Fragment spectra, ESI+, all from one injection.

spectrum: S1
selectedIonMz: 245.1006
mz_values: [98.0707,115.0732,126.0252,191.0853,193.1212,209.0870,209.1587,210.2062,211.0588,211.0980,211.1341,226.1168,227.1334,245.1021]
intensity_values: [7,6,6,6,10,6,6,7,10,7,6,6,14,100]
No annotation. Observed at 1.6 min.

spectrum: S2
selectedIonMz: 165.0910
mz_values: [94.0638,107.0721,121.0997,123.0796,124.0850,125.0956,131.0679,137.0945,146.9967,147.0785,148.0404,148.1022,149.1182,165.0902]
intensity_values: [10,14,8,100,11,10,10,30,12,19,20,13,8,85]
C10H13O2+; most likely C10H12O2 as [M+H]+. No structure assigned. Observed at 1.9 min.

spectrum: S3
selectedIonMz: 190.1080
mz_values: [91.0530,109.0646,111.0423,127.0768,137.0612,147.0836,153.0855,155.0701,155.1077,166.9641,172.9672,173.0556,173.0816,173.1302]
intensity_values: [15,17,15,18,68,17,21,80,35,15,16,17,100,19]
Ion formula C8H16NO4+; adduct and structure open. Observed at 1.7 min.

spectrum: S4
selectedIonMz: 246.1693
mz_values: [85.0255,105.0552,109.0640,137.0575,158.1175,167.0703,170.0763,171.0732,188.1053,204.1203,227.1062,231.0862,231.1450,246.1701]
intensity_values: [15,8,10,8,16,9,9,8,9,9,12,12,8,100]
Tentative composition C12H24NO4+. Observed at 2.0 min.

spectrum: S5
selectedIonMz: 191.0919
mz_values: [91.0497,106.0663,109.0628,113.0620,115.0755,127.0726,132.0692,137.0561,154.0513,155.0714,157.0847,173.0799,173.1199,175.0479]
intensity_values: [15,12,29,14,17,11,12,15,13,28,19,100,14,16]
C8H15O5+; most likely C8H14O5 as [M+H]+. No structure assigned. Observed at 1.0 min.

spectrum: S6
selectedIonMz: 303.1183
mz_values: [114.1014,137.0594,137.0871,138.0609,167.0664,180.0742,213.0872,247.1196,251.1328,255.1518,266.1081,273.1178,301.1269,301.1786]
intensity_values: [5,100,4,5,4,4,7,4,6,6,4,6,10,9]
C15H20NaO5+; most likely C15H20O5 as [M+Na]+. No structure assigned. A better scan would help confirm this. Observed at 1.9 min.
Assigned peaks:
- m/z 137.0594 C8H9O2+
- m/z 213.0872 C12H14NaO2+

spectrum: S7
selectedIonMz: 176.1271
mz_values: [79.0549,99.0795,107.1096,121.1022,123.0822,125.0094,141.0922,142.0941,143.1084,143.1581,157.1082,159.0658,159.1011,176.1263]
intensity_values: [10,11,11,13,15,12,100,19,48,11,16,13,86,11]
Tentative composition C8H18NO3+. Observed at 1.5 min.

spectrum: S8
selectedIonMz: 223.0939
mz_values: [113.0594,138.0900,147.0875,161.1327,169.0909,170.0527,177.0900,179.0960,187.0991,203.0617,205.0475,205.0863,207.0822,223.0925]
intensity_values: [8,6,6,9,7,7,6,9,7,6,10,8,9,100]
Tentative composition C10H16NaO4+. A better scan would help confirm this. Observed at 1.6 min.

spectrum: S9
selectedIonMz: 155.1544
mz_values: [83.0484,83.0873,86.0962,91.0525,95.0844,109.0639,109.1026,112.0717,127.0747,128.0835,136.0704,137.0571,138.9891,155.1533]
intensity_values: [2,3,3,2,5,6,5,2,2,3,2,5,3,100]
By mass alone: 86.0962 C5H12N+. Possible markers: 86.0962 (leucine or isoleucine immonium). Observed at 1.4 min.

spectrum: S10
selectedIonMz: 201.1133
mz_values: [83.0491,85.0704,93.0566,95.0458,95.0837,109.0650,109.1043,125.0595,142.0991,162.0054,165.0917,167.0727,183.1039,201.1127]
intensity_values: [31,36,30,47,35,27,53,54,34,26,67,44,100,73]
Tentative composition C10H17O4+. This ion alone may not settle the call. Observed at 1.6 min.

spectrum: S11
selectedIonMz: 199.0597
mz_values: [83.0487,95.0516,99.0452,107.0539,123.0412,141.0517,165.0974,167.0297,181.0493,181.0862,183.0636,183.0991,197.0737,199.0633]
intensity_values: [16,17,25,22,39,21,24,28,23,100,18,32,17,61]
Neutral losses: H2O to 181.0493. By mass alone: 99.0452 C5H7O2+. Observed at 1.9 min.

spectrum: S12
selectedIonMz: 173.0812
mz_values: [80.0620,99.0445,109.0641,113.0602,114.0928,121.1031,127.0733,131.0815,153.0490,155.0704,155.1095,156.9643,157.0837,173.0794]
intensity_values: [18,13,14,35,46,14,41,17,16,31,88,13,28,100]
C8H13O4+; most likely C8H12O4 as [M+H]+. No structure assigned. Observed at 1.7 min.

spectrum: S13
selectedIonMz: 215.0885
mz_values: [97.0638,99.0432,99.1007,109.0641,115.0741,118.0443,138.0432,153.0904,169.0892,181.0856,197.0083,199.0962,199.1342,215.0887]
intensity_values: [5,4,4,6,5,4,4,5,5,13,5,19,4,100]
Tentative composition C8H16NaO5+. This ion alone may not settle the call. Observed at 1.9 min.

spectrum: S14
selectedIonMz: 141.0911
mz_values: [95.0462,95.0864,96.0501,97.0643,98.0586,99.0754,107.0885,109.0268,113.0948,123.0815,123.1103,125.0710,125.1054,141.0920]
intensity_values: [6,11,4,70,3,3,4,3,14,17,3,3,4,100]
C8H13O2+; most likely C8H12O2 as [M+H]+. No structure assigned. A better scan would help confirm this. Observed at 1.7 min.
Assigned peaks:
- m/z 95.0864 C7H11+
- m/z 97.0643 C6H9O+
- m/z 113.0948 C7H13O+
- m/z 123.0815 C8H11O+
- m/z 141.0920 C8H13O2+ precursor

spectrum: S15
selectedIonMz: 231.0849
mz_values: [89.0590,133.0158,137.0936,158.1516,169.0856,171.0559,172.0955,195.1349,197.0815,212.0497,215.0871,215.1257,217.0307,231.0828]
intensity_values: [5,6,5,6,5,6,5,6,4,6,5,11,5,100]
Tentative composition C8H16NaO6+. This ion alone may not settle the call. Observed at 0.9 min.

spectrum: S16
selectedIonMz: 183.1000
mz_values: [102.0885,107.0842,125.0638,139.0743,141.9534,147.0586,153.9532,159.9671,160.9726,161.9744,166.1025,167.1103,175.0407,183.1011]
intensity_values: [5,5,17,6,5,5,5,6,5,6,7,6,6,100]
Ion formula C10H15O3+; adduct and structure open. A better scan would help confirm this. Observed at 0.9 min.

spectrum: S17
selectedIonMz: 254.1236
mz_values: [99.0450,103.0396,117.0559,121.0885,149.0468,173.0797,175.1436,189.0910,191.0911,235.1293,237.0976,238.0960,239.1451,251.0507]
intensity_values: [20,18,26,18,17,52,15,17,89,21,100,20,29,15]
Neutral losses: NH3 to 237.0976. Ranked ion formulas (unconfirmed): C9H20NO7+ 0.72. Top candidate: [M+NH4]+ of C9H16O7. If C9H20NO7+: fragments: 237.0976 C9H17O7+, 191.0911 C8H15O5+, 173.0797 C8H13O4+, 103.0396 C4H7O3+, 99.0450 C5H7O2+. Observed at 1.7 min.

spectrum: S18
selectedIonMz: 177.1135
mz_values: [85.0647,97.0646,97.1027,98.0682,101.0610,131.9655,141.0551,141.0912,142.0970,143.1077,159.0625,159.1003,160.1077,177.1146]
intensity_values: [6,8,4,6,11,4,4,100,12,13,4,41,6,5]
C8H17O4+; most likely C8H16O4 as [M+H]+. No structure assigned. A better scan would help confirm this. Observed at 1.0 min.
Assigned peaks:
- m/z 85.0647 C5H9O+
- m/z 97.0646 C6H9O+
- m/z 141.0912 C8H13O2+
- m/z 159.1003 C8H15O3+

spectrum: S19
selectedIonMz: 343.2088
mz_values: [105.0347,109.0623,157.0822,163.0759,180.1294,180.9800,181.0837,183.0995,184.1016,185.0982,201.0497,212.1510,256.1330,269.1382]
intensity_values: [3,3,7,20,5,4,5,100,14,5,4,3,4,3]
Ion formula C16H32NaO6+; adduct and structure open. A better scan would help confirm this. Observed at 1.1 min.
Assigned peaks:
- m/z 157.0822 C6H14NaO3+
- m/z 163.0759 C10H11O2+
- m/z 181.0837 C8H14NaO3+
- m/z 183.0995 C8H16NaO3+

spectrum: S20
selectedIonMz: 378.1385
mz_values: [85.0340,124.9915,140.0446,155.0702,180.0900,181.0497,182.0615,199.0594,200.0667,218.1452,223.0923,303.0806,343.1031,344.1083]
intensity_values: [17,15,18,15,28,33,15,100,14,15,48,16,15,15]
Neutral losses: H2O + NH3 to 343.1031. By mass alone: 140.0446 C5H6N3O2+. Observed at 1.9 min.

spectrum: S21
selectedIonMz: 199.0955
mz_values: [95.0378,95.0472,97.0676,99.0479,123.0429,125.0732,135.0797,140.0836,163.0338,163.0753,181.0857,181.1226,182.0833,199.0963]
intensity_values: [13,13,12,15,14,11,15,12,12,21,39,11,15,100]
Tentative composition C10H15O4+. Observed at 1.0 min.

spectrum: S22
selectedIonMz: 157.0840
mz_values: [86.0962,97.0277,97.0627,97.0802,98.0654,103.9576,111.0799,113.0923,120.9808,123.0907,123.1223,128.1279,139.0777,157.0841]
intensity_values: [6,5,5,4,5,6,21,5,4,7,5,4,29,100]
Neutral losses: C2H4O2 to 97.0627. Observed at 1.0 min.

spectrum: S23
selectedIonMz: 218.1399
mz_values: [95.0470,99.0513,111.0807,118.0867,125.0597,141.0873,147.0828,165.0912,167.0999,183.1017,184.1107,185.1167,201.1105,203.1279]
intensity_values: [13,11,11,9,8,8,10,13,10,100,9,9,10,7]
Tentative composition C10H20NO4+. Observed at 1.6 min.
Assigned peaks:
- m/z 111.0807 C7H11O+
- m/z 118.0867 C5H12NO2+
- m/z 125.0597 C7H9O2+
- m/z 165.0912 C10H13O2+
- m/z 183.1017 C10H15O3+
- m/z 201.1105 C10H17O4+

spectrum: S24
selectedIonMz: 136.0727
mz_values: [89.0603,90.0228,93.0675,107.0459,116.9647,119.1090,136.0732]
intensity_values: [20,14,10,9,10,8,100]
Tentative composition C6H11NNaO+. A better scan would help confirm this. Observed at 1.2 min.

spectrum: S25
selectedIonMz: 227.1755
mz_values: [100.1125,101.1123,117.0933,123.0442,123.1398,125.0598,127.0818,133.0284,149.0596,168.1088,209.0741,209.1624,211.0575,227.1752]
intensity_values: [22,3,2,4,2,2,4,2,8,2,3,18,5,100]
C12H23N2O2+; most likely C12H22N2O2 as [M+H]+. No structure assigned. Observed at 1.7 min.

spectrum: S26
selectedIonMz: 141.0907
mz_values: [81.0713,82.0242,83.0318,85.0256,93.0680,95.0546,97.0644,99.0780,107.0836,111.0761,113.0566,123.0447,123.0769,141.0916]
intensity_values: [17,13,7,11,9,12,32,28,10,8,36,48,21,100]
C8H13O2+; most likely C8H12O2 as [M+H]+. No structure assigned. Observed at 0.9 min.

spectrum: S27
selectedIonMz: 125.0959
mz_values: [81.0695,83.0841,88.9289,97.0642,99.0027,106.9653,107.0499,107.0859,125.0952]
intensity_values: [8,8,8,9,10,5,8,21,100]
C8H13O+; most likely C8H12O as [M+H]+. No structure assigned. Observed at 1.1 min.
Ranked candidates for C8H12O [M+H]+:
- 14% 1-Acetyl-1-cyclohexene, CC(=O)C1=CCCCC1
- 5% 1-(3-methylcyclopent-2-en-1-yl)ethanone, CC(=O)C1C=C(C)CC1
- 4% Bicyclo[2.1.1]hexan-2-ol, 2-ethenyl-, C=CC1(O)CC2CC1C2
- 77% something else
Assigned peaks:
- m/z 81.0695 C6H9+
- m/z 97.0642 C6H9O+
- m/z 107.0859 C8H11+
- m/z 125.0952 C8H13O+ precursor

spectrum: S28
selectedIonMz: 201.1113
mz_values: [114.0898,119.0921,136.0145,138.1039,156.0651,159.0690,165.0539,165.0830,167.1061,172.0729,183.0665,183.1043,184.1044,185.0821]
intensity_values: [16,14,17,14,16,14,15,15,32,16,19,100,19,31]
Tentative composition C10H17O4+. A better scan would help confirm this. Observed at 1.8 min.

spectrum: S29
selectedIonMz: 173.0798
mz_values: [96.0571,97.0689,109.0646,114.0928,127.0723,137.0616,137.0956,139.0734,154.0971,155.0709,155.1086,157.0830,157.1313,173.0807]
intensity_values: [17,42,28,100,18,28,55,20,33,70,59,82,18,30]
Tentative composition C8H13O4+. A better scan would help confirm this. Much of the strong signal is not assigned to this ion. Observed at 1.3 min.

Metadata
Mass spectrometer: maXis
Sample metadata: run type: blank
Data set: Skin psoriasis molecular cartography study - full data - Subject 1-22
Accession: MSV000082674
